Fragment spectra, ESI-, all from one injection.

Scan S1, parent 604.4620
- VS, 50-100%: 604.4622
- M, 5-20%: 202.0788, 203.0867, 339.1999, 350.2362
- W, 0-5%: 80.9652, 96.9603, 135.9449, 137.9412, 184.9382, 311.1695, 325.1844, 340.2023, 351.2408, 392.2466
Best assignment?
Ion C33H66NO6S-, likely [M-H]- of C33H67NO6S; structure open. Retention 567 s. Energy setting: 30.

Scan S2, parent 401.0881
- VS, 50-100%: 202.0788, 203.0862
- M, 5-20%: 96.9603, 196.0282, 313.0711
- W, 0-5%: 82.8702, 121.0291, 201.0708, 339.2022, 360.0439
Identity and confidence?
Formula: undetermined. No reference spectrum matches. Retention 567 s. Energy setting: 30.

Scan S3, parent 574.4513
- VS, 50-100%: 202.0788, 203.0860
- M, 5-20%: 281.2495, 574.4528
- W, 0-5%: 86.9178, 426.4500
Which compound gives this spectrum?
Candidate ion formulas, none certain: C32H64NO5S- (score 0.69, explains 85%). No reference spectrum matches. Retention 567 s. Energy setting: 30.

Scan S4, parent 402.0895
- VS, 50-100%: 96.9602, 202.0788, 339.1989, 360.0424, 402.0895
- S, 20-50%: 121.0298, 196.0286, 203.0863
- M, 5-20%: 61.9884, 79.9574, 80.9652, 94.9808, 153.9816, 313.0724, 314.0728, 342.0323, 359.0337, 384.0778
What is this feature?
Precursor loses C3H6 to 360.0424. Formula: undetermined. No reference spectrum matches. Retention 567 s. Energy setting: 30.

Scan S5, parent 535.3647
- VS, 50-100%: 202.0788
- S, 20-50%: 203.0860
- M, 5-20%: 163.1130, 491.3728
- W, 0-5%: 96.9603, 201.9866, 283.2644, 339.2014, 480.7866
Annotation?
Candidate ion formulas, none certain: C31H51O7- (score 0.55, explains 78%). The first would be C31H52O7 as [M-H]-. Assuming C31H51O7-: fragments: 491.3728 C30H51O5-, 283.2644 C18H35O2-, 163.1130 C11H15O-. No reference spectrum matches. Retention 568 s. Energy setting: 30.

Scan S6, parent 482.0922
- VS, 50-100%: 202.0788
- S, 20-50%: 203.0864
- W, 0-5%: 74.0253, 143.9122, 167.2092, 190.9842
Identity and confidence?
Candidate ion formulas, none certain: C13H25NO16P- (score 0.54, explains 85%). The first would be C13H26NO16P as [M-H]-. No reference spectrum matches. The spectrum may be mixed. Retention 568 s. Energy setting: 30.

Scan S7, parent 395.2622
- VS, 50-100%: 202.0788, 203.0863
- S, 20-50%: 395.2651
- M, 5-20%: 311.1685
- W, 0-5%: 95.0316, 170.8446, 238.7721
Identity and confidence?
Candidate ion formulas, none certain: C23H39O3S- (score 0.27, explains 78%). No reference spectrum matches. The spectrum may be mixed. Retention 568 s. Energy setting: 30.

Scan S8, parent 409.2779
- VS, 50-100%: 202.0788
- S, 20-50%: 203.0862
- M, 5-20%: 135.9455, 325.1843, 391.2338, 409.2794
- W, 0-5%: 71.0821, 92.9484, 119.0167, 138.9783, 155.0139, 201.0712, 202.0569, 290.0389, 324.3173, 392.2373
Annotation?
Candidate ion formulas, none certain: C24H41O3S- (score 0.67, explains 58%). The first would be C24H42O3S as [M-H]-. Assuming C24H41O3S-: assigned ions: 325.1843 C18H29O3S-, 119.0167 C4H7O2S-. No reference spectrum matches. The spectrum may be mixed. Retention 568 s. Energy setting: 30.

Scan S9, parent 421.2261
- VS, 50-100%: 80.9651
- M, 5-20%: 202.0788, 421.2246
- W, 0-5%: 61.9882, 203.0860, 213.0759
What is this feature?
[M-H]- of C20H38O7S; probably Docusate, CCCCC(CC)COC(=O)CC(C(=O)OCC(CC)CCCC)S(=O)(=O)O or a near isomer. Likely class: Fatty Acyls. Retention 568 s. Energy setting: 30.
Candidates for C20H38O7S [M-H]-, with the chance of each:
Docusate, CCCCC(CC)COC(=O)CC(C(=O)OCC(CC)CCCC)S(=O)(=O)O 29%
1,4-dioctoxy-1,4-dioxobutane-2-sulfonic acid, CCCCCCCCOC(=O)CC(C(=O)OCCCCCCCC)S(=O)(=O)O 6%
1,4-di(octan-4-yloxy)-1,4-dioxobutane-2-sulfonic acid, CCCCC(CCC)OC(=O)CC(C(=O)OC(CCC)CCCC)S(=O)(=O)O 5%
2,3-bis(2-ethylhexyl)-2-sulfobutanedioic acid, CCCCC(CC)CC(C(=O)O)C(CC(CC)CCCC)(C(=O)O)S(=O)(=O)O 4%
1,4-di(octan-3-yloxy)-1,4-dioxobutane-2-sulfonic acid, CCCCCC(CC)OC(=O)CC(C(=O)OC(CC)CCCCC)S(=O)(=O)O 4%
none of these 52%
Annotated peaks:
421.2246 = C20H37O7S- (precursor)
80.9651 = HO3S-

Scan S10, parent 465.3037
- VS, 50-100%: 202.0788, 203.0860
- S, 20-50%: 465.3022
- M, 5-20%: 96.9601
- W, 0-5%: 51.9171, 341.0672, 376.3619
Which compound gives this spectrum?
Ion formula probably C27H45O4S-. Retention 568 s. Energy setting: 30.

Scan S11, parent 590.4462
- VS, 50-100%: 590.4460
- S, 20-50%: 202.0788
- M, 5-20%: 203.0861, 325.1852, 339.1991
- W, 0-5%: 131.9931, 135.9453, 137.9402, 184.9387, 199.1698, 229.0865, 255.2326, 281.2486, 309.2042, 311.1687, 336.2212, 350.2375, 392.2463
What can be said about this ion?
Candidate ion formulas, none certain: C32H64NO6S- (score 0.35, explains 64%). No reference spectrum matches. Retention 569 s. Energy setting: 30.

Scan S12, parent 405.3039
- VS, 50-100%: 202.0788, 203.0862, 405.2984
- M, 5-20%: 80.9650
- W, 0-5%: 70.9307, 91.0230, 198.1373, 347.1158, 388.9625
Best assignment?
Candidate ion formulas, none certain: C22H45O4S- (score 0.24, explains 69%). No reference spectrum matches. The spectrum may be mixed. Retention 569 s. Energy setting: 30.

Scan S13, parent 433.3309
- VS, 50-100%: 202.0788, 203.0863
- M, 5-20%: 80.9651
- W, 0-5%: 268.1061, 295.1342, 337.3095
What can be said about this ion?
Candidate ion formulas, none certain: C27H45O4- (score 0.25, explains 64%). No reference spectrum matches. The spectrum may be mixed. Retention 569 s. Energy setting: 30.

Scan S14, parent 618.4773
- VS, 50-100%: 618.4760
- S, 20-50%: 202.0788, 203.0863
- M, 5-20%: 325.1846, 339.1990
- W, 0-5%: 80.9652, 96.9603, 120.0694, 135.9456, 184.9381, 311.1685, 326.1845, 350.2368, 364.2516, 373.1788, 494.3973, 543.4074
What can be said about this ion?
Candidate ion formulas, none certain: C34H68NO6S- (score 0.85, explains 76%). Assuming C34H68NO6S-: assigned ions: 364.2516 C18H38NO4S-, 350.2368 C17H36NO4S-, 339.1990 C19H31O3S-, 325.1846 C18H29O3S-, 311.1685 C17H27O3S-, 96.9603 HO4S-, 80.9652 HO3S-. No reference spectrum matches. Retention 569 s. Energy setting: 30.

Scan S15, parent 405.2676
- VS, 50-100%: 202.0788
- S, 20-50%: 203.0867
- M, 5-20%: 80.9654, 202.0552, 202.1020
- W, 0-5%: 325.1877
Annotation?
Candidate ion formulas, none certain: C21H41O5S- (score 0.14, explains 75%). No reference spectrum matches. The spectrum may be mixed. Retention 570 s. Energy setting: 30.

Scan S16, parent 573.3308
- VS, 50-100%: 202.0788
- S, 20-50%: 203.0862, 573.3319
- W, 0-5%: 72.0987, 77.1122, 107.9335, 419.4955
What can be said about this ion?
Candidate ion formulas, none certain: C26H53O11S- (score 0.53, explains 72%); C28H50N2O8P- (score 0.43, explains 72%). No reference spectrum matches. Retention 570 s. Energy setting: 30.

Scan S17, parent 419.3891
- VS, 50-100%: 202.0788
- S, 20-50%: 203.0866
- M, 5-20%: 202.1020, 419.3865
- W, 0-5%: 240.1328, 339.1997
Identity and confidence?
Ion formula probably C28H51O2-. The spectrum may be mixed. Retention 570 s. Energy setting: 30.

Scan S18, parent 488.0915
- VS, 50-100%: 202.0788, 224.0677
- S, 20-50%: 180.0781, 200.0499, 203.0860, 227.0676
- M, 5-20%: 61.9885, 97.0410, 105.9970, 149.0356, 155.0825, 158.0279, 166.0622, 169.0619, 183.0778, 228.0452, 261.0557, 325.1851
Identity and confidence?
Candidate ion formulas, none certain: C25H18N3O6S- (score 0.16, explains 97%). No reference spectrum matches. Retention 570 s. Energy setting: 30.

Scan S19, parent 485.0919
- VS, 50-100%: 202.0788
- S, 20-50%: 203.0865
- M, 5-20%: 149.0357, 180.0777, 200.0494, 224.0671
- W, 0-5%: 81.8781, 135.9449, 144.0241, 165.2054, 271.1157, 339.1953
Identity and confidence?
Candidate ion formulas, none certain: C25H17N4O5S- (score 0.22, explains 77%). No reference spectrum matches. Retention 570 s. Energy setting: 30.

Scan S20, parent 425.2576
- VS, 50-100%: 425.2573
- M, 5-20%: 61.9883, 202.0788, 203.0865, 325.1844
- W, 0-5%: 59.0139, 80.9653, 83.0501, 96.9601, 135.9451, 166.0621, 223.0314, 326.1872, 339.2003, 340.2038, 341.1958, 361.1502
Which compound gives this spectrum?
Candidate ion formulas, none certain: C22H38N2O4P- (score 0.11, explains 66%). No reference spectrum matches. Retention 571 s. Energy setting: 30.

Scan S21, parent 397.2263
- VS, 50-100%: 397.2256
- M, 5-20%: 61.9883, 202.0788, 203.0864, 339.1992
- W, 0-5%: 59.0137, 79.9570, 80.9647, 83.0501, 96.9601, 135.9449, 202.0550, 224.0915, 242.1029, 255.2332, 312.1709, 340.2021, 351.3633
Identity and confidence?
Ion formula probably C18H37O7S-. This spectrum alone may not be enough to confirm it. Retention 571 s. Energy setting: 30.

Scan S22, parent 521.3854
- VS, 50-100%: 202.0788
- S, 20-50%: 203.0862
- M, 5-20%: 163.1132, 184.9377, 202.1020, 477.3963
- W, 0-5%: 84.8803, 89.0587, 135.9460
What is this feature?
Candidate ion formulas, none certain: C32H49N4O2- (score 0.14, explains 70%). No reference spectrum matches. Retention 571 s. Energy setting: 30.

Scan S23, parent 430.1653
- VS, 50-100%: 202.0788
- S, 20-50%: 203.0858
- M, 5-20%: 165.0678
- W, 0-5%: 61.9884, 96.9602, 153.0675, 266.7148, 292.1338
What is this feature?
Candidate ion formulas, none certain: C18H28N3O7S- (score 0.32, explains 86%). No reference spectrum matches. Retention 571 s. Energy setting: 30.

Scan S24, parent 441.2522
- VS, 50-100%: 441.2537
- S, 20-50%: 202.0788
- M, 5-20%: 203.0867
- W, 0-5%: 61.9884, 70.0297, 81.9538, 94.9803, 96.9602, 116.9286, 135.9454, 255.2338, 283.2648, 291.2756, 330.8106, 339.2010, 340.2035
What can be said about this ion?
Candidate ion formulas, none certain: C22H38N2O5P- (score 0.26, explains 65%); C20H41O8S- (score 0.13, explains 60%). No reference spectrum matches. Retention 572 s. Energy setting: 30.

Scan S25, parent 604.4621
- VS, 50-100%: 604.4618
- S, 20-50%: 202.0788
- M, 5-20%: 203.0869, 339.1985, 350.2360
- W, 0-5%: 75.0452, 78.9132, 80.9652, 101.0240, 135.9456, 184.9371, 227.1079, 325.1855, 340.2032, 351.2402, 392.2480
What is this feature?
Ion C33H66NO6S-, likely [M-H]- of C33H67NO6S; structure open. Retention 572 s. Energy setting: 30.

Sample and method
MS platform: Thermo Orbitrap Exploris 120
Sample: run type: pooled QC; chromatography: HILIC; ACQUITY UPLC BEH Amide (150 x 2.1 mm, 1.7 μm); material: Tumor cells
Dataset: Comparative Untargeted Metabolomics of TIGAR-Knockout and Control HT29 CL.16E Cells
